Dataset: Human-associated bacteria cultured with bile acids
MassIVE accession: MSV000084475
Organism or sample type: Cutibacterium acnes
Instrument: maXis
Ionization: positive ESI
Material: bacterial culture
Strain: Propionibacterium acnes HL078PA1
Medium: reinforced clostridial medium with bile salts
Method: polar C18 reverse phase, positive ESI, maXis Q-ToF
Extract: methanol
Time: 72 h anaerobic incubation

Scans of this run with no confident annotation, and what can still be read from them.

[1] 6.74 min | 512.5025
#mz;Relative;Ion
81.0691;5;C6H9+
88.0742;4;
128.9499;4;
174.9487;7;
184.8888;3;
228.2267;4;
229.2295;4;
242.8261;2;
256.2632;73;C16H34NO+
257.2686;28;
258.2639;2;
274.2745;15;C16H36NO2+
275.2814;3;
283.2635;100;C18H35O2+
284.2625;5;
284.2956;3;
284.3170;3;
311.2961;4;C20H39O2+
312.7174;6;
371.1421;4;
377.2515;4;
460.3749;8;
512.5059;54;precursor
Call: Composition C32H66NO3+; not identified further. This scan alone may not settle the call. (p = 0.94)

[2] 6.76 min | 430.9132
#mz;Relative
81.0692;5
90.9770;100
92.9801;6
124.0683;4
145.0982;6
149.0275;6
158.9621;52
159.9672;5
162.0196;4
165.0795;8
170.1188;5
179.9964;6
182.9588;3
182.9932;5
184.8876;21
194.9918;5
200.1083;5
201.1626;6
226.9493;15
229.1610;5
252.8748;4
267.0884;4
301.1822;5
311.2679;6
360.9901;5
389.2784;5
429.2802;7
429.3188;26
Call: Likely inorganic or metal-containing ion. (p = 0.80)

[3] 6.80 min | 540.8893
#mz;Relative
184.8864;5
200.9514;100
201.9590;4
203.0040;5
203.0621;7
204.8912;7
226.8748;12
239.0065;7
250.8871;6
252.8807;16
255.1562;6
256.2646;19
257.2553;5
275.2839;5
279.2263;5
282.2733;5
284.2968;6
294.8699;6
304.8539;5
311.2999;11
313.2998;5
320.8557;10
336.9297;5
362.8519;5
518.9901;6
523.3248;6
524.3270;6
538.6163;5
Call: Likely inorganic or metal-containing ion. This scan alone may not settle the call. (p = 0.75)

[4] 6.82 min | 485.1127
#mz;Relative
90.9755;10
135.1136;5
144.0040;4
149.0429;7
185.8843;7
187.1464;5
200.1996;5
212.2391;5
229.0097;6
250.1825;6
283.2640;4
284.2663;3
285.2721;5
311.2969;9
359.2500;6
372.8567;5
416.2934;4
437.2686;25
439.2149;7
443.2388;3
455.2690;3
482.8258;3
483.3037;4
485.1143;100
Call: Composition C23H21F3N2NaO3S+; not identified further. This ion alone may not settle the call.

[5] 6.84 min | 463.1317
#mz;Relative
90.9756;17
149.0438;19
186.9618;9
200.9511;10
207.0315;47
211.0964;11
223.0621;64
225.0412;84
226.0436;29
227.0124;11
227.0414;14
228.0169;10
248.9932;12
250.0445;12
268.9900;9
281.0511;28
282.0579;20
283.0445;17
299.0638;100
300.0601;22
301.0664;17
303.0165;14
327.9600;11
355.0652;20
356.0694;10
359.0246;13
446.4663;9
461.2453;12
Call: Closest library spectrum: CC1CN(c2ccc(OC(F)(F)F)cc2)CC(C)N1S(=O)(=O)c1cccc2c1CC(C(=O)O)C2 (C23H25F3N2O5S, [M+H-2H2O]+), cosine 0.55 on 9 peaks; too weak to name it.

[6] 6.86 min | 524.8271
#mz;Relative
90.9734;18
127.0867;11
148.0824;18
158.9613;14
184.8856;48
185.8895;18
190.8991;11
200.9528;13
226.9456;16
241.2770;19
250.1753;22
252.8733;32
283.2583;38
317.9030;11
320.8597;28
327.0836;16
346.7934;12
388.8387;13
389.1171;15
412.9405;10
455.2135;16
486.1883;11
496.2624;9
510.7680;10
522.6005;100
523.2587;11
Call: Likely inorganic or metal-containing ion. (p = 0.65)

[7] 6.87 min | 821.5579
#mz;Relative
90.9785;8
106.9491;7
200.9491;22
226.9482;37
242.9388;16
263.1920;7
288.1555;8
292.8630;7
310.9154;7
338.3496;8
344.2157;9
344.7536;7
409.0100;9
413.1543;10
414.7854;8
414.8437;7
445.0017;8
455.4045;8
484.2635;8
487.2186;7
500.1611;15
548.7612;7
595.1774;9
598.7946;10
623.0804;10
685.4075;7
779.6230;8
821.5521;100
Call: Best ion formula, uncertain: C48H78NaO9+. This ion alone may not settle the call.

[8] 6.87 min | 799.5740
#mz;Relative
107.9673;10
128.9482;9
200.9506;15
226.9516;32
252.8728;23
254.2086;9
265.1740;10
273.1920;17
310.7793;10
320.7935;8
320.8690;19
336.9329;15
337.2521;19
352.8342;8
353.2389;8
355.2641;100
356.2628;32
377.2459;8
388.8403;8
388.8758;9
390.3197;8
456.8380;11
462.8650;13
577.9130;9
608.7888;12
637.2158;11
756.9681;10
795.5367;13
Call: Best ion formula, uncertain: C48H79O9+. This scan alone may not settle the call. Some main peaks are unassigned, so the spectrum may be mixed.

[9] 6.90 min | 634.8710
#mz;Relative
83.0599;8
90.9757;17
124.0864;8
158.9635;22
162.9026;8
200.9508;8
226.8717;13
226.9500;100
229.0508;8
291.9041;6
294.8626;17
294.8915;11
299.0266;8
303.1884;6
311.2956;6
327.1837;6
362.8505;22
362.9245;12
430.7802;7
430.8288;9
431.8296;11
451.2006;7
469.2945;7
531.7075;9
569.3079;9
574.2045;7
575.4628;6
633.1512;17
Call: Likely inorganic or metal-containing ion. This scan alone may not settle the call. (p = 0.75)

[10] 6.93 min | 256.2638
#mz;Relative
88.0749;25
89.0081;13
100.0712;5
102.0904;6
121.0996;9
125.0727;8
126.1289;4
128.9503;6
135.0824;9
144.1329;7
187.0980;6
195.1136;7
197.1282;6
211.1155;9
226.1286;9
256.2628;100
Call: Likely formula C16H33NO ([M+H]+, ion C16H34NO+).

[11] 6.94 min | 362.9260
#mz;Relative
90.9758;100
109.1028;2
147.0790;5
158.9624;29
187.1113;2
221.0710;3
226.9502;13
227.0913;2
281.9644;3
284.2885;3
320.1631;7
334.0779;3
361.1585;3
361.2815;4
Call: Likely inorganic or metal-containing ion. (p = 0.80)

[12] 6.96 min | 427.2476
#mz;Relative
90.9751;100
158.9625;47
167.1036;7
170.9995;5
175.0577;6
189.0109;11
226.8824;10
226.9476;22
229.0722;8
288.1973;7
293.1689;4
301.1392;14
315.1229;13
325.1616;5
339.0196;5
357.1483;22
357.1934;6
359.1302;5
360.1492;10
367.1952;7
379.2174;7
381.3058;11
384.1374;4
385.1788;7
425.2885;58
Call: Best ion formula, uncertain: C24H36NaO5+. This scan alone may not settle the call. Some main peaks are unassigned, so the spectrum may be mixed.

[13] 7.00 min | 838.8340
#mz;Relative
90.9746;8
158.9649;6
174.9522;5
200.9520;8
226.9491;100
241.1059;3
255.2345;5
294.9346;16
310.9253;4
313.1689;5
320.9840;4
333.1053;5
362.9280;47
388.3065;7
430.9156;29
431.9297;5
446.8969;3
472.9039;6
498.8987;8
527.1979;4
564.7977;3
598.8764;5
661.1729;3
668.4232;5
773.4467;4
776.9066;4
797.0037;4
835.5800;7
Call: Probably not a sample metabolite as such: salt cluster ion, C9H8O17F12P2Na7+. (p = 0.76)

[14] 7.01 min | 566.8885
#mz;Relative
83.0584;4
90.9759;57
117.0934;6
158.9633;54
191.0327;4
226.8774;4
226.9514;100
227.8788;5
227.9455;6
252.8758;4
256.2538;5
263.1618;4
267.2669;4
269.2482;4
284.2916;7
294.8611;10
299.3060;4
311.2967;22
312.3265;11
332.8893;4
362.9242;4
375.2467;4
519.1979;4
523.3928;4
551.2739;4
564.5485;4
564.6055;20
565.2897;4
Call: Probably not a sample metabolite as such: salt cluster ion, C8O8F12Na5+. This scan alone may not settle the call. (p = 0.80)
